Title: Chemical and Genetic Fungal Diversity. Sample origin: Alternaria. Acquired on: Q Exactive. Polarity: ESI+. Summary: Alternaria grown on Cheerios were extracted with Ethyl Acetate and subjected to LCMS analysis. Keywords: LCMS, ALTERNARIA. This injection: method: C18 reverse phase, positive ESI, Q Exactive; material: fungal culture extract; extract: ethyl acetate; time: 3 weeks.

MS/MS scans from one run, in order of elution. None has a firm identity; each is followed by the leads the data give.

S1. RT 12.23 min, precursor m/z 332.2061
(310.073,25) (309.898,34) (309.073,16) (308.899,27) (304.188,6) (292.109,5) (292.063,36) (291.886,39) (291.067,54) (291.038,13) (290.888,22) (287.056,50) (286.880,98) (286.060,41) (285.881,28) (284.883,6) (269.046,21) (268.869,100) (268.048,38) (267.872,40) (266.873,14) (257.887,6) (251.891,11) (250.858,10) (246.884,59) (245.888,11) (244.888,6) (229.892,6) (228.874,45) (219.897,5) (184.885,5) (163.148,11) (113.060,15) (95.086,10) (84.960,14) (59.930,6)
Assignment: Ion formula probably C16H30NO6+. This scan alone may not settle the call. Much of the strong signal is not assigned to this ion.

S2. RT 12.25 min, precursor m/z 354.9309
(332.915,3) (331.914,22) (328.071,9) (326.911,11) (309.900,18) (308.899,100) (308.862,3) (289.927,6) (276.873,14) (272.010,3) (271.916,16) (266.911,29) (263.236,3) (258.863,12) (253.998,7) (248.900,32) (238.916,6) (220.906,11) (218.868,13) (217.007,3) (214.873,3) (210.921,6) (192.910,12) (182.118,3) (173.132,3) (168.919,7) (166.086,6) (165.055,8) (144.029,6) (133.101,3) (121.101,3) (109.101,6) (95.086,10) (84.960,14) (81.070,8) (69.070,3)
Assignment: Reads as inorganic or metal-containing ion. Estimated probability 0.80.

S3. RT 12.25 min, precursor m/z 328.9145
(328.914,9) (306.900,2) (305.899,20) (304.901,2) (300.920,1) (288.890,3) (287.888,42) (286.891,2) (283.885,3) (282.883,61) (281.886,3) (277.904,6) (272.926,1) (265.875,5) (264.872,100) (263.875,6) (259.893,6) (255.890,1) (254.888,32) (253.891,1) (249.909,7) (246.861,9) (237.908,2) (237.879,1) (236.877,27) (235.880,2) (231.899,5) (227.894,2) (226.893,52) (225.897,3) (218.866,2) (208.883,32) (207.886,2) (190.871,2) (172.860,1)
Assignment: Reads as inorganic or metal-containing ion. Estimated probability 0.80.
